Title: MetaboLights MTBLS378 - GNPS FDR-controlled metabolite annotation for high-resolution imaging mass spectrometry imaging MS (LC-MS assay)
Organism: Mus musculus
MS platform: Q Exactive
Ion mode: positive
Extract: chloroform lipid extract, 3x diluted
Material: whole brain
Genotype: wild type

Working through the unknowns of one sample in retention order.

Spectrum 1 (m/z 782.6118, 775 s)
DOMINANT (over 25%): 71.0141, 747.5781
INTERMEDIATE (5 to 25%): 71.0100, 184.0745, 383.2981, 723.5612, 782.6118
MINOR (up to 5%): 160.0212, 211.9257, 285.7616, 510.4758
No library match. No formula scored well. Neutral losses: H2O + NH3 to 747.5781. Fragments with one fitting formula: 71.0141 C3H3O2+.

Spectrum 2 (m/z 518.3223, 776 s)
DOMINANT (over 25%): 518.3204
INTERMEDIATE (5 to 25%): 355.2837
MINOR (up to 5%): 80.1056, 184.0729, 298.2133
A weak lead: LPC 16:0, C24H50NO7P, [M+Na]+. This scan alone may not settle the call. (p = 0.68).
Fragment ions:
  298.2133: C13H33NO4P+
  518.3204: precursor

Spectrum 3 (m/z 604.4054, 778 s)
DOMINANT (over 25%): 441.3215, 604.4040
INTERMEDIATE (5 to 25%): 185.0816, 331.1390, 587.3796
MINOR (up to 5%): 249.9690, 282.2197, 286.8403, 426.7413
Ion formula probably C31H58NO10+.
Fragment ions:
  185.0816: C9H13O4+
  331.1390: C15H23O8+
  441.3215: C25H45O6+
  587.3796: C31H55O10+
  604.4040: precursor

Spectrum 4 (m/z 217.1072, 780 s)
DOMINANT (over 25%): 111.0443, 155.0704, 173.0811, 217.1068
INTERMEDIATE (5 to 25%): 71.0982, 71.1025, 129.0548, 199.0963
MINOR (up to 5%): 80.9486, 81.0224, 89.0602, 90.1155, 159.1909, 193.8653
[M+H]+ of C10H16O5; best candidate, uncertain: Lactone G (AA-DEG), O=C1CCCCC(=O)OCCOCCO1. This scan alone may not settle the call. (p = 0.58).
Fragment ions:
  89.0602: C4H9O2+
  111.0443: C6H7O2+
  129.0548: C6H9O3+
  155.0704: C8H11O3+
  173.0811: C8H13O4+
  199.0963: C10H15O4+
  217.1068: precursor
Candidates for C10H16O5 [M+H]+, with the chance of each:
  0.58 Lactone G (AA-DEG), O=C1CCCCC(=O)OCCOCCO1
  0.42 not listed

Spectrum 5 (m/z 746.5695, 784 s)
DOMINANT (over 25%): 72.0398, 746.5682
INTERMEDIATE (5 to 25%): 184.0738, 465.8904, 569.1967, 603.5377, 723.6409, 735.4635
Ion formula probably C41H81NO8P+.

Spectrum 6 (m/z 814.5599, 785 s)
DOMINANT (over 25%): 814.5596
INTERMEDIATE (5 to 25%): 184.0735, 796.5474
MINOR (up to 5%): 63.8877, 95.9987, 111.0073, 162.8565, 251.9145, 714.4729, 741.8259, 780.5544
Ion formula probably C44H81NO10P+. Likely class: Glycerophospholipids. (p = 0.83).
Fragment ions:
  111.0073: C5H3O3+
  184.0735: C5H15NO4P+
  714.4729: C38H69NO9P+
  796.5474: C44H79NO9P+
  814.5596: precursor

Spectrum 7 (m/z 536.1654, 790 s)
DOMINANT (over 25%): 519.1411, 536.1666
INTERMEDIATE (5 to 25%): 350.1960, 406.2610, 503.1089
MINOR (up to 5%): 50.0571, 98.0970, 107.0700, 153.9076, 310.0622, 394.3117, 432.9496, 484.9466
Reads as siloxane background ion. This scan alone may not settle the call. (p = 0.93)

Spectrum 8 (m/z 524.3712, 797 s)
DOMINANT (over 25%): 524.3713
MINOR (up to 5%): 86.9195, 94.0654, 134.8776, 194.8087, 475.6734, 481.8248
Composition C26H55NO7P+; not identified further. This scan alone may not settle the call.

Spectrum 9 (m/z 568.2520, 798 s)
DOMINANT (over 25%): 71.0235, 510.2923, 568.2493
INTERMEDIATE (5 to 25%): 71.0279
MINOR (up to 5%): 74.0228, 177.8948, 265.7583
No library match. No formula scored well. Fragments with one fitting formula: 74.0228 C2H4NO2+, 71.0235 C2H3N2O+.

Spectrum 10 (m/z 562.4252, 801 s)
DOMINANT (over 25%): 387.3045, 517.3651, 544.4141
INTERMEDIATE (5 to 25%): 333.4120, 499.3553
Ion formula probably C28H61NNaO8+. Another ion of the same compound would help confirm this.

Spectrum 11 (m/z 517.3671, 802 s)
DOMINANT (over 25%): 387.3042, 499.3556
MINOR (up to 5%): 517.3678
Likely formula C27H52N2O5S ([M+H]+, ion C27H53N2O5S+). Likely class: Fatty Acyls. This scan alone may not settle the call. (p = 0.88).
Fragment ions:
  499.3556: C27H51N2O4S+
  517.3678: precursor
Candidates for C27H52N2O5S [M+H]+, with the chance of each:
  0.14 CCCCCCCCCCCCCCCC(=O)SCCNC(=O)CCNC(=O)C(O)C(C)(C)CO (in silico)
  0.86 not listed

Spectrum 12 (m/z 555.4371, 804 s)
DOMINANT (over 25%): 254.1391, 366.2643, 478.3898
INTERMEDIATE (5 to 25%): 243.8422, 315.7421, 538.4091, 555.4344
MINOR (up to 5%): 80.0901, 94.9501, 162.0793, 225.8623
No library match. Formula candidates: C31H59N2O6+ (score 0.34, explains 74%). Neutral losses: NH3 to 538.4091.

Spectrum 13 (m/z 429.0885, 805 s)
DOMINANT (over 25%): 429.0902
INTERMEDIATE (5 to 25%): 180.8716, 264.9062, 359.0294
Reads as siloxane background ion. This scan alone may not settle the call. (p = 0.93)

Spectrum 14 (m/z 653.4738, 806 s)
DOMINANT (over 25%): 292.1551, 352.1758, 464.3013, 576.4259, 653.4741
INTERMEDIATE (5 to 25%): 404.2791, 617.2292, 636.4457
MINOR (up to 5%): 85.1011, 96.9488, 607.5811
Ion formula probably C36H65N2O8+. This scan alone may not settle the call. (p = 0.71).
Fragment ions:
  292.1551: C16H22NO4+
  352.1758: C18H26NO6+
  404.2791: C24H38NO4+
  464.3013: C26H42NO6+
  576.4259: C34H58NO6+
  636.4457: C36H62NO8+
  653.4741: precursor

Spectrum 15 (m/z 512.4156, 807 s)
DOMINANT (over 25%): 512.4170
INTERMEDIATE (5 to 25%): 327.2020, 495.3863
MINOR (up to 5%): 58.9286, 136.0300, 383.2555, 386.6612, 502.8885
Likely formula C26H54O8 ([M+NH4]+, ion C26H58NO8+). This scan alone may not settle the call. (p = 0.91).
Fragment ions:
  327.2020: C14H31O8+
  495.3863: C26H55O8+
  512.4170: precursor
Candidates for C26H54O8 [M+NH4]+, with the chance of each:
  0.16 Dodecylheptaglycol, CCCCCCCCCCCCOCCOCCOCCOCCOCCOCCOCCO
  0.06 CCCCCCCCCCC(C)OCCOCCOCCOCCOCCOCCOCCO (in silico)
  0.05 CCCCCCCC(CCCC)OCCOCCOCCOCCOCCOCCOCCO
  0.73 not listed

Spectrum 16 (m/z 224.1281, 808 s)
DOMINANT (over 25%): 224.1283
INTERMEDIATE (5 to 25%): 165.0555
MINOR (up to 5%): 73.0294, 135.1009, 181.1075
Ion formula probably C12H18NO3+. (p = 0.52).
Fragment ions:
  73.0294: C3H5O2+
  135.1009: C6H15O3+
  165.0555: C9H9O3+
  224.1283: precursor

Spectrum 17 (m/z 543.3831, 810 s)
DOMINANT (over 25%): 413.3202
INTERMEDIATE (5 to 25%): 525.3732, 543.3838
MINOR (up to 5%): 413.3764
Likely formula C29H54N2O5S ([M+H]+, ion C29H55N2O5S+). This scan alone may not settle the call. (p = 0.89).
Fragment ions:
  525.3732: C29H53N2O4S+
  543.3838: precursor
Candidates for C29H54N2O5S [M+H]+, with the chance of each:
  0.14 CCCCCCCCC=CCCCCCCCC(=O)SCCNC(=O)CCNC(=O)C(O)C(C)(C)CO (in silico)
  0.86 not listed

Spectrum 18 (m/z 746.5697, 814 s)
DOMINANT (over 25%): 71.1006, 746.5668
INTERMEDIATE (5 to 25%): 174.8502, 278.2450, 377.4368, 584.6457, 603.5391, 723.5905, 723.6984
Ion formula probably C41H81NO8P+.

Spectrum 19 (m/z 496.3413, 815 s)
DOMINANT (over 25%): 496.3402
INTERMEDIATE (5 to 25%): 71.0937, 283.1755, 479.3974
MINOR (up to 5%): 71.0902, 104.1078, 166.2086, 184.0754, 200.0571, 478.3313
Composition C24H51NO7P+; not identified further. This scan alone may not settle the call.

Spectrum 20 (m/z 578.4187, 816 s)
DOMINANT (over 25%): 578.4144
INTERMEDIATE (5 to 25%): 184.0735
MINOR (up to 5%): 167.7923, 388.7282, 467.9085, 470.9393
Probably PC O-22:1, C30H60NO7P, as [M+H]+. (p = 0.82).
Fragment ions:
  184.0735: C5H15NO4P+
  578.4144: precursor

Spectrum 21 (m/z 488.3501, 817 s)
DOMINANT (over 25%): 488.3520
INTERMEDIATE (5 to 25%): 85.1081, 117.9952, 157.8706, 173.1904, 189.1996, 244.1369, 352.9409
Ion formula probably C26H51NO5P+. This scan alone may not settle the call.

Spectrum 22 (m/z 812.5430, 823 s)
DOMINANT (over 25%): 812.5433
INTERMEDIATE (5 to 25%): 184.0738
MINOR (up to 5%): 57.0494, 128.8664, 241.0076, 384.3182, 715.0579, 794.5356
Probably PC 36:5;O2, C44H78NO10P, as [M+H]+. (p = 0.74).
Fragment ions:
  184.0738: C5H15NO4P+
  794.5356: C44H77NO9P+
  812.5433: precursor

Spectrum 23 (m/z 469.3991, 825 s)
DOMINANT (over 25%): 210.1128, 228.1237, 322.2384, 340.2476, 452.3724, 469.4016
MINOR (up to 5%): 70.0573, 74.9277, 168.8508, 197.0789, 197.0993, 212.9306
Ion formula probably C27H53N2O4+. Another ion of the same compound would help confirm this. (p = 0.70).
Fragment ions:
  210.1128: C11H16NO3+
  228.1237: C11H18NO4+
  340.2476: C19H34NO4+
  452.3724: C27H50NO4+
  469.4016: precursor

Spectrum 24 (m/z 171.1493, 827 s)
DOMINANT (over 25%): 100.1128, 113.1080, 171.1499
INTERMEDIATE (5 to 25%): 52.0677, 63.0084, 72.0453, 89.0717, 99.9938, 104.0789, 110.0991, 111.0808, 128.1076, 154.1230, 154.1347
Likely formula C9H18N2O ([M+H]+, ion C9H19N2O+). (p = 0.89).
Fragment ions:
  72.0453: C3H6NO+
  89.0717: C3H9N2O+
  100.1128: C6H14N+
  111.0808: C7H11O+
  113.1080: C6H13N2+
  128.1076: C7H14NO+
  154.1230: C9H16NO+
  171.1499: precursor

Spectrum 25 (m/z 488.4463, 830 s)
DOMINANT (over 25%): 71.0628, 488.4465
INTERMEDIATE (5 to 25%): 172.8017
Ion formula probably C32H58NO2+. This scan alone may not settle the call.

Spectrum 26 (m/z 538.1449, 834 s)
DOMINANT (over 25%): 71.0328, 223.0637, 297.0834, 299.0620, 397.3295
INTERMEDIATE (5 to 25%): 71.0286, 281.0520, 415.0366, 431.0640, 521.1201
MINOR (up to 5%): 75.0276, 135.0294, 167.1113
Reads as siloxane background ion. (p = 0.95)

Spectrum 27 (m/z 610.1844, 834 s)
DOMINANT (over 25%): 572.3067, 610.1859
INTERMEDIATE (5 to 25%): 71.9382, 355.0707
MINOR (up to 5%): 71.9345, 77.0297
Reads as siloxane background ion. This scan alone may not settle the call. (p = 0.93)

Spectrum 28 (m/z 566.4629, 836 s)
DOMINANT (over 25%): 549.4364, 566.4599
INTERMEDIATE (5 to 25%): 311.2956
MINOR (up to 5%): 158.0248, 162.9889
Ion formula probably C30H64NO8+. This scan alone may not settle the call. (p = 0.74).
Fragment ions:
  311.2956: C20H39O2+
  549.4364: C30H61O8+
  566.4599: precursor

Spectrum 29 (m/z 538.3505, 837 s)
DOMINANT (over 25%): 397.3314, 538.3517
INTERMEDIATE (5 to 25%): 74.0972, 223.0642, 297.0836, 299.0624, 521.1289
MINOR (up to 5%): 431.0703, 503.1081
Ion formula probably C26H53NO8P+. (p = 0.77).
Fragment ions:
  74.0972: C4H12N+
  397.3314: C24H45O4+
  538.3517: precursor
